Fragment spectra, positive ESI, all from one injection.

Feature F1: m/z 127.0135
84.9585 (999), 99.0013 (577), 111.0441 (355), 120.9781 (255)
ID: Likely inorganic or metal-containing ion. tR 4.1 min.

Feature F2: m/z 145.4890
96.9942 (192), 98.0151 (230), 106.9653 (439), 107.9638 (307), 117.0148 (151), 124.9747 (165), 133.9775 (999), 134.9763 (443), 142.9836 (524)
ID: Likely inorganic or metal-containing ion. tR 4.0 min.

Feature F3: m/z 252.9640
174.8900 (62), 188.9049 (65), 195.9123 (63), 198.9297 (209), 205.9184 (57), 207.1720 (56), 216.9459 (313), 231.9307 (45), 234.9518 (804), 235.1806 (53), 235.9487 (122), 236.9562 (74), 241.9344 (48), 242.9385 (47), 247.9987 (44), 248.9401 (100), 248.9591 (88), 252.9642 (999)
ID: Likely inorganic or metal-containing ion. tR 4.6 min.

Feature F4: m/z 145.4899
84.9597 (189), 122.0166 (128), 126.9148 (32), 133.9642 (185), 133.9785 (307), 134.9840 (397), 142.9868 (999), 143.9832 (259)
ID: Likely inorganic or metal-containing ion. This scan alone may not settle the call. tR 4.2 min.

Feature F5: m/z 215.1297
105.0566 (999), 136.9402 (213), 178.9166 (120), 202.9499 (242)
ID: Best ion formula, uncertain: C12H15N4+. tR 4.7 min.

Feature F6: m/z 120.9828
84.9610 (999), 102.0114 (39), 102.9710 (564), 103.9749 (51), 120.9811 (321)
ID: Likely inorganic or metal-containing ion. This scan alone may not settle the call. tR 4.4 min.

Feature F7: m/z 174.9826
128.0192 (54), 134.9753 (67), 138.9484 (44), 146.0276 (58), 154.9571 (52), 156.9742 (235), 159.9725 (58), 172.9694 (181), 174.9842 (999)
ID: Likely inorganic or metal-containing ion. This scan alone may not settle the call. tR 4.4 min.

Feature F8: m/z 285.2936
89.0605 (51), 133.0632 (64), 183.1773 (58), 186.0437 (96), 186.1022 (37), 235.8987 (64), 240.2311 (999) C15H30NO+ loss of C2H7N, 240.9137 (42), 241.1935 (30), 241.2384 (259), 245.0745 (29), 271.7697 (28)
ID: Best ion formula, uncertain: C17H37N2O+. tR 4.7 min.
Candidates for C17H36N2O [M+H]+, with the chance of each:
N-[3-(Dimethylamino)propyl]dodecanamide, CCCCCCCCCCCC(=O)NCCCN(C)C: 6%
N-[2-(dimethylamino)ethyl]tridecanamide, CCCCCCCCCCCCC(=O)NCCN(C)C: 4%
not listed: 90%

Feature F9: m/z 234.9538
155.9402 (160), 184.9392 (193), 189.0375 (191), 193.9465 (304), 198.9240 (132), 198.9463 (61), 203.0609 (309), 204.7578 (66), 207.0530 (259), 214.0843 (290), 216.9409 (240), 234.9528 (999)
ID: Likely inorganic or metal-containing ion. This scan alone may not settle the call. tR 4.0 min.

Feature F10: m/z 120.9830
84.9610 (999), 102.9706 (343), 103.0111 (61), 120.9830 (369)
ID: Likely inorganic or metal-containing ion. This scan alone may not settle the call. tR 4.1 min.

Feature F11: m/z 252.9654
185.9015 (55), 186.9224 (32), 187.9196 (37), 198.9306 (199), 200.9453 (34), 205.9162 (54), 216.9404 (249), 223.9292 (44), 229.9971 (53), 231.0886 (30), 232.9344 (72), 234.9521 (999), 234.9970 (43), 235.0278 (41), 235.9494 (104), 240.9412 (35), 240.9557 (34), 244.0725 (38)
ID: Likely inorganic or metal-containing ion. tR 4.8 min.

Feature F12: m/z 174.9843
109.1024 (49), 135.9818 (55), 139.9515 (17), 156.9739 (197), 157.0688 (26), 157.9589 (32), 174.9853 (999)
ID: Likely inorganic or metal-containing ion. This scan alone may not settle the call. tR 4.3 min.

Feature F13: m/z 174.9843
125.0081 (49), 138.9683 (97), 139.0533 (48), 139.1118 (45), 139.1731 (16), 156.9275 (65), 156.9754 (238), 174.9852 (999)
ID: Likely inorganic or metal-containing ion. This scan alone may not settle the call. tR 3.2 min.

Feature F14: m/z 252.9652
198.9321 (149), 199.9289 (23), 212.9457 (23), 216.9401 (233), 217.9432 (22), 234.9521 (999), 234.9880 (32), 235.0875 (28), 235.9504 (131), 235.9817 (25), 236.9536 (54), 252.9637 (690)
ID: Likely inorganic or metal-containing ion. tR 2.7 min.

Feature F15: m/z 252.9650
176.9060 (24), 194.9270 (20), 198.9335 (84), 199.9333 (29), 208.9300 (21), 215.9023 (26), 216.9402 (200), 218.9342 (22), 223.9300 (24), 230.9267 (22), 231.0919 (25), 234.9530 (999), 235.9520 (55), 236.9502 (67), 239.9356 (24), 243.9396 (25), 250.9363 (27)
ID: Likely inorganic or metal-containing ion. tR 3.4 min.

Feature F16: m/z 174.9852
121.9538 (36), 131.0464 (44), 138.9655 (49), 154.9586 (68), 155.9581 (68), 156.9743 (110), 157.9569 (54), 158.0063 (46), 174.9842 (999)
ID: Likely inorganic or metal-containing ion. This scan alone may not settle the call. tR 4.1 min.

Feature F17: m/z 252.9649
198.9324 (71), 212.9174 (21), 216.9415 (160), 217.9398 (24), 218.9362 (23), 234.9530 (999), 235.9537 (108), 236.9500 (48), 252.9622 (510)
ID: Likely inorganic or metal-containing ion. tR 2.7 min.

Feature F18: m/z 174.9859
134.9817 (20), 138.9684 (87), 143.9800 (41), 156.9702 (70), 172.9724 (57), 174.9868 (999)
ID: Likely inorganic or metal-containing ion. This scan alone may not settle the call. tR 3.3 min.

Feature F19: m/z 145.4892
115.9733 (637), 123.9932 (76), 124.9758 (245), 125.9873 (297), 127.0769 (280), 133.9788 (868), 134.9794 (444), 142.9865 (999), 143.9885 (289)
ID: Likely inorganic or metal-containing ion. tR 4.2 min.

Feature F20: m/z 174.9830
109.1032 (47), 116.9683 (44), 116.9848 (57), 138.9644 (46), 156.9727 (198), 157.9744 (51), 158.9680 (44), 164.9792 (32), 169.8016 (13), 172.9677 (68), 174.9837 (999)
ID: Likely inorganic or metal-containing ion. This scan alone may not settle the call. tR 4.5 min.

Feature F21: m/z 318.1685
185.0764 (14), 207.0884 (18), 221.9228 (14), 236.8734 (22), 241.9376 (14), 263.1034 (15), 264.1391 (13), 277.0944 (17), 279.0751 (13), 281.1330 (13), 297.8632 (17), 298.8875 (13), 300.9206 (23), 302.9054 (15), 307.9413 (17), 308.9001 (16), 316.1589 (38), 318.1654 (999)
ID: Best ion formula, uncertain: C16H25NNaO4+. This ion alone may not settle the call. tR 3.0 min.

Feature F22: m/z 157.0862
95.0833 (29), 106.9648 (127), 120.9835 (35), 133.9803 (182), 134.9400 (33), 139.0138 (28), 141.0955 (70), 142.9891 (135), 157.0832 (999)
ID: Likely inorganic or metal-containing ion. tR 2.8 min.

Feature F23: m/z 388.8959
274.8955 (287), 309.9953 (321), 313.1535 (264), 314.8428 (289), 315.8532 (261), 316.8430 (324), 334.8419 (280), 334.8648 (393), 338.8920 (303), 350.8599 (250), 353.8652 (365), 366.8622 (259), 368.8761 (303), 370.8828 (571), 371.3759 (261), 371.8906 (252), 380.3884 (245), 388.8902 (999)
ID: Neutral losses: H2O to 370.8828, 3 H2O to 334.8648. tR 4.1 min.

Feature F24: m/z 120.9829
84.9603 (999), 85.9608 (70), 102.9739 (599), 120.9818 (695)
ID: Likely inorganic or metal-containing ion. This scan alone may not settle the call. tR 4.3 min.

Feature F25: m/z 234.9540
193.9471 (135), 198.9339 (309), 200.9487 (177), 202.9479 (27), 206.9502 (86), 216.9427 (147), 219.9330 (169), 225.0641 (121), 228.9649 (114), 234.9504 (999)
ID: Likely inorganic or metal-containing ion. This scan alone may not settle the call. tR 4.3 min.

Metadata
Species: Homo sapiens
Acquired on: maXis
Study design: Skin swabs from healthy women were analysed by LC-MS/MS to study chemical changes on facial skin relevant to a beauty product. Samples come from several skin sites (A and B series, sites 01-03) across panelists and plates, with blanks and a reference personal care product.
Sample: clinical group: healthy; method: C18 reverse phase, ESI positive, maXis; material: facial skin swab; extract: ethanol-water 1:1
Data set: Shiseido skin samples
Keywords: skin, beauty products
